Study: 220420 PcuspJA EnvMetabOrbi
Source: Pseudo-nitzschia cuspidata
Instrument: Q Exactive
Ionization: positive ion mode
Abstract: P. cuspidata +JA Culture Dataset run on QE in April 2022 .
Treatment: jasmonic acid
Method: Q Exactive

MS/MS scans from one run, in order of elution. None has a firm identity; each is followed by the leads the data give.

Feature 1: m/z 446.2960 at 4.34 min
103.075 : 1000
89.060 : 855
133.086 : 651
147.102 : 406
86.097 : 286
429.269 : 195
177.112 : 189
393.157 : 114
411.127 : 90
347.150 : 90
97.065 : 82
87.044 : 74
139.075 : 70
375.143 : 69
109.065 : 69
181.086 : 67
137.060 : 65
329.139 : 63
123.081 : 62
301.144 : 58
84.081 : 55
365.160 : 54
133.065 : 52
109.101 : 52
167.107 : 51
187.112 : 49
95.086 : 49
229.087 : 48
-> Losses from the precursor: NH3 to 429.269. Fragments with one fitting formula: 147.102 C7H15O3+, 103.075 C5H11O2+, 97.065 C6H9O+, 89.060 C4H9O2+, 86.097 C5H12N+. No formula scored well. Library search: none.

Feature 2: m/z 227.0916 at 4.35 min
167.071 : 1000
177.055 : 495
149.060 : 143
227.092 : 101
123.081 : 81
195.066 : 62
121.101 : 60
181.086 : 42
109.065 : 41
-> Losses from the precursor: C2H4O2 to 167.071. C11H15O5+; most likely C11H14O5 as [M+H]+. No structure assigned. This scan alone may not settle the call. (p = 0.92)

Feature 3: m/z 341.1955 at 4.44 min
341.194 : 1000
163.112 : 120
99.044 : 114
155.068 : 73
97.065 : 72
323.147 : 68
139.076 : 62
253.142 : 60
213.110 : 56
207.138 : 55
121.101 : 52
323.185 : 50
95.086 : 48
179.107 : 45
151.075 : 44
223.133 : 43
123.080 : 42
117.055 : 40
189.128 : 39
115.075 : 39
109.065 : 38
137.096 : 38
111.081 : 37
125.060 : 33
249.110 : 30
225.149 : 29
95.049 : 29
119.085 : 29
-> Losses from the precursor: H2O to 323.185. Fragments with one fitting formula: 163.112 C11H15O+, 139.076 C8H11O2+, 99.044 C5H7O2+, 97.065 C6H9O+, 95.086 C7H11+. No formula scored well. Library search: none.

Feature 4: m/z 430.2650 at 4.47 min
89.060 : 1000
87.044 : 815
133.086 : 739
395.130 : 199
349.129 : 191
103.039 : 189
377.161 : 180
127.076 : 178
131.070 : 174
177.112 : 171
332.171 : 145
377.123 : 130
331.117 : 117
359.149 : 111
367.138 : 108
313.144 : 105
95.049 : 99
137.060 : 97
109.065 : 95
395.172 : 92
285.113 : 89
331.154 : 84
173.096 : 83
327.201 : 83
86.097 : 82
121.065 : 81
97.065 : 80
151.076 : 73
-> Fragment formulas: 89.060 C4H9O2+, 87.044 C4H7O2+. C18H40NO10+; most likely C18H36O10 as [M+NH4]+. No structure assigned. (p = 0.89).
Possible structures for C18H36O10 [M+NH4]+ (probability): 0.22 COC(=O)CCOCCOCCOCCOCCOCCOCCOCCO | 0.03 O=C(O)CCCOCCOCCOCCOCCOCCOCCOCCO (in silico) | 0.75 none of these

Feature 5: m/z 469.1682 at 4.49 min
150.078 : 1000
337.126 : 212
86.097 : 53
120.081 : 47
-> Losses from the precursor: C5H8O4 to 337.126. Fragments with one fitting formula: 150.078 C6H8N5+, 86.097 C5H12N+. Ranked ion formulas (unconfirmed): C18H25N6O9+ 0.30. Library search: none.

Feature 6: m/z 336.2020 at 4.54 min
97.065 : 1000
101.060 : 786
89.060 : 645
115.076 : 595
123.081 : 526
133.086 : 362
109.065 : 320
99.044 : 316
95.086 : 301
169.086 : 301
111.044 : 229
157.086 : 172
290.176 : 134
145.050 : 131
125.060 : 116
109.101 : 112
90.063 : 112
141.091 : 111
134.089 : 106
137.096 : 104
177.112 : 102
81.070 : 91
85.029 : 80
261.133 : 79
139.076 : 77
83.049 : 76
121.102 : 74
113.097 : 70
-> Fragment formulas: 115.076 C6H11O2+, 109.065 C7H9O+, 101.060 C5H9O2+, 99.044 C5H7O2+, 97.065 C6H9O+, 89.060 C4H9O2+. C15H30NO7+; most likely C15H26O7 as [M+NH4]+. No structure assigned. (p = 0.86)

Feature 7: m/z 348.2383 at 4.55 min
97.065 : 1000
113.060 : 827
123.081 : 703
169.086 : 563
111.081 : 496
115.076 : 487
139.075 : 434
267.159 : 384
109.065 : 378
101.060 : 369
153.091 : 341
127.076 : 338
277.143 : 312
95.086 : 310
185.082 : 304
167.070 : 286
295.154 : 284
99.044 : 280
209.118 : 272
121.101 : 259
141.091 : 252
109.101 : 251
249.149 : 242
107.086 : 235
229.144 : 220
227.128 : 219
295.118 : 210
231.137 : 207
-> Main product ions: 169.086 C9H13O3+, 139.075 C8H11O2+, 115.076 C6H11O2+, 113.060 C6H9O2+, 111.081 C7H11O+, 97.065 C6H9O+. C17H34NO6+; most likely C17H30O6 as [M+NH4]+. No structure assigned. (p = 0.78)

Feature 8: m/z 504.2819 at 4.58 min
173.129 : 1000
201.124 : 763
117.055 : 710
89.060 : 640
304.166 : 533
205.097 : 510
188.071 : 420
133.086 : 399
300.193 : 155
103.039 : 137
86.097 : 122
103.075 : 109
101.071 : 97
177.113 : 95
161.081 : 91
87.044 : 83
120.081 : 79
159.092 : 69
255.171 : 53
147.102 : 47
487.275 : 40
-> Fragment formulas: 201.124 C9H17N2O3+, 173.129 C8H17N2O2+, 117.055 C5H9O3+. Tentative composition C25H38N5O6+. (p = 0.69)

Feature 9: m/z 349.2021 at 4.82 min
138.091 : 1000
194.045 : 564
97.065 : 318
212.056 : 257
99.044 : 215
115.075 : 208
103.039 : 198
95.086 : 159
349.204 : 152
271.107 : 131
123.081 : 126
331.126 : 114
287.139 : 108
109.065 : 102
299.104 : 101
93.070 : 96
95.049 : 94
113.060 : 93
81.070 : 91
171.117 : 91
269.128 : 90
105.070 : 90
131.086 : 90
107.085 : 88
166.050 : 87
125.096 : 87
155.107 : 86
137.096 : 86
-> Fragments with one fitting formula: 138.091 C8H12NO+, 115.075 C6H11O2+, 103.039 C4H7O3+, 99.044 C5H7O2+, 97.065 C6H9O+. No formula scored well. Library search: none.

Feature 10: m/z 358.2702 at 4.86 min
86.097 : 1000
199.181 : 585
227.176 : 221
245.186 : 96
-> Fragments: 245.186 C12H25N2O3+, 227.176 C12H23N2O2+, 199.181 C11H23N2O+, 86.097 C5H12N+. C18H36N3O4+; most likely C18H35N3O4 as [M+H]+. No structure assigned. (p = 0.98).
Possible structures for C18H35N3O4 [M+H]+ (probability): 0.15 Leu-leu-leu, CC(C)CC(N)C(=O)NC(CC(C)C)C(=O)NC(CC(C)C)C(=O)O | 0.04 Ile-Ile-Ile, CCC(C)C(N)C(=O)NC(C(=O)NC(C(=O)O)C(C)CC)C(C)CC | 0.81 none of these

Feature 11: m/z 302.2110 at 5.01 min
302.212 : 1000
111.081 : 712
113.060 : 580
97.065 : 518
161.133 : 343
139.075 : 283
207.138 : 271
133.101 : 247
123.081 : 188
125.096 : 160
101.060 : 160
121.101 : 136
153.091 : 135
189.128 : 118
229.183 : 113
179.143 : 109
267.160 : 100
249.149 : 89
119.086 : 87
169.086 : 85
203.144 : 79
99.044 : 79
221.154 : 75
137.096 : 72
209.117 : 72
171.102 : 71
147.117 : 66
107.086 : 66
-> Fragments with one fitting formula: 161.133 C12H17+, 139.075 C8H11O2+, 113.060 C6H9O2+, 111.081 C7H11O+, 97.065 C6H9O+. Ranked ion formulas (unconfirmed): C19H28NO2+ 0.29. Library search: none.

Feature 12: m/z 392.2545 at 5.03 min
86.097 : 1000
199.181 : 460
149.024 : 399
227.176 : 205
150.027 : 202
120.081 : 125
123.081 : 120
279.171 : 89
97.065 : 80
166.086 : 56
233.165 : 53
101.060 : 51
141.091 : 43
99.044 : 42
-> Peaks explained: 199.181 C11H23N2O+, 149.024 C8H5O3+, 86.097 C5H12N+. [M+H]+ of C21H33N3O4; a weak lead is Leu-Leu-Phe, CC(C)CC(N)C(=O)NC(CC(C)C)C(=O)NC(Cc1ccccc1)C(=O)O or something close to it. (p = 0.52).
Possible structures for C21H33N3O4 [M+H]+ (probability): 0.21 Leu-Leu-Phe, CC(C)CC(N)C(=O)NC(CC(C)C)C(=O)NC(Cc1ccccc1)C(=O)O | 0.05 Ile-Leu-Phe, CCC(C)C(N)C(=O)NC(CC(C)C)C(=O)NC(Cc1ccccc1)C(=O)O | 0.05 Leu-Ile-Phe, CCC(C)C(NC(=O)C(N)CC(C)C)C(=O)NC(Cc1ccccc1)C(=O)O | 0.04 Ile-Ile-Phe, CCC(C)C(N)C(=O)NC(C(=O)NC(Cc1ccccc1)C(=O)O)C(C)CC | 0.65 none of these

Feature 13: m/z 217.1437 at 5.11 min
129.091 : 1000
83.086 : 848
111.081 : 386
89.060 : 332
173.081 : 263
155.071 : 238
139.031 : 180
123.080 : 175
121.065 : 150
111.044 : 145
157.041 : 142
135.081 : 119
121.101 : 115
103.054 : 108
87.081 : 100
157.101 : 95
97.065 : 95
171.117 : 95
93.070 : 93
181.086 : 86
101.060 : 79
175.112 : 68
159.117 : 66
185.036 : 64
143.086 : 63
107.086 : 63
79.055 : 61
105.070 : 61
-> Main product ions: 129.091 C7H13O2+, 83.086 C6H11+. C11H21O4+; most likely C11H20O4 as [M+H]+. No structure assigned. (p = 0.84)

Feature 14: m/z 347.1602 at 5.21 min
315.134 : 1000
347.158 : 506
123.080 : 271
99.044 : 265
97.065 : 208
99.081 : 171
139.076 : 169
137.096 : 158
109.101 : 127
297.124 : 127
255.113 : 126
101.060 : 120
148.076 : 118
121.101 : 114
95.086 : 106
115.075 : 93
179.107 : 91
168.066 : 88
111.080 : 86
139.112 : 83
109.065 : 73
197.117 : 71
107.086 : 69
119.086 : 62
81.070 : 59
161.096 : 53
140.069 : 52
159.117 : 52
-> Losses from the precursor: CH4O to 315.134. Ranked ion formulas (unconfirmed): C18H23N2O5+ 0.81. Top candidate: [M+H]+ of C18H22N2O5. Under C18H23N2O5+: assigned ions: 315.134 C17H19N2O4+, 99.044 C5H7O2+, 97.065 C6H9O+. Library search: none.

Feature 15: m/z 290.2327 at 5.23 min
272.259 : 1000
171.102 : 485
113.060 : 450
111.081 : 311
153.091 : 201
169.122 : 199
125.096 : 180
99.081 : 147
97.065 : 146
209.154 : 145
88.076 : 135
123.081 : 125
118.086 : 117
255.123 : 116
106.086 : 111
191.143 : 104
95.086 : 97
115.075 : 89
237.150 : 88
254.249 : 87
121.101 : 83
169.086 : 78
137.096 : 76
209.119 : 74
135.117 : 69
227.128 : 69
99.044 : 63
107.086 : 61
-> Fragments with one fitting formula: 118.086 C5H12NO2+, 115.075 C6H11O2+, 106.086 C4H12NO2+, 99.081 C6H11O+, 88.076 C4H10NO+. No formula scored well. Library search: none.

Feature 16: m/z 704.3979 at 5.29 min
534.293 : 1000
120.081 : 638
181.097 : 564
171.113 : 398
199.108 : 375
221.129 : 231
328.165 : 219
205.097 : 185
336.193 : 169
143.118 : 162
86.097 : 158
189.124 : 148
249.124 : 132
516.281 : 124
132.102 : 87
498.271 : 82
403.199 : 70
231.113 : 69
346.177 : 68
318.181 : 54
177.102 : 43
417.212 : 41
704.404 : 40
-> Assigned ions: 534.293 C26H40N5O7+, 221.129 C12H17N2O2+, 199.108 C9H15N2O3+, 181.097 C9H13N2O2+, 171.113 C8H15N2O2+, 120.081 C8H10N+. Tentative composition C34H54N7O9+. (p = 0.60)

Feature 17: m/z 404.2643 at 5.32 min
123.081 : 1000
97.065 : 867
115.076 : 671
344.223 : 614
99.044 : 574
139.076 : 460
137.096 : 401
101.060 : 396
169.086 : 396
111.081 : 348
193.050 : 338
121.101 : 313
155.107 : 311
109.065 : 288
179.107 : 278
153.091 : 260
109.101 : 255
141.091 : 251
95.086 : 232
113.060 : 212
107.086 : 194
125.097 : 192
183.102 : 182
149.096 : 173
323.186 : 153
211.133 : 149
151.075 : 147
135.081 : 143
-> Fragments: 139.076 C8H11O2+, 115.076 C6H11O2+, 99.044 C5H7O2+, 97.065 C6H9O+. C20H38NO7+; most likely C20H34O7 as [M+NH4]+. No structure assigned. (p = 0.88)

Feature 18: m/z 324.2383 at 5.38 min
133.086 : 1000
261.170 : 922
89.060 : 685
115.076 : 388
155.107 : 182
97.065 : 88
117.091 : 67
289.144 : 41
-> Main product ions: 261.170 C13H25O5+, 89.060 C4H9O2+. Tentative composition C15H34NO6+. (p = 0.85)

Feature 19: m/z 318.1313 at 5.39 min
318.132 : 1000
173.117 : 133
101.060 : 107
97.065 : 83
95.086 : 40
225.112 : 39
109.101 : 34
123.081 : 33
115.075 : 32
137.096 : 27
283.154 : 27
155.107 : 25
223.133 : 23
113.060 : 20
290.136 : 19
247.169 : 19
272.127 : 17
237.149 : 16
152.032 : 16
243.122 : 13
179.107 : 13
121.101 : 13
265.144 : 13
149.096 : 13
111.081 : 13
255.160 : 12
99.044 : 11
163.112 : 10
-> Losses from the precursor: CO to 290.136, CH2O2 to 272.127. Assigned ions: 173.117 C9H17O3+, 101.060 C5H9O2+, 97.065 C6H9O+. Tentative composition C15H21NNaO5+. (p = 0.66)
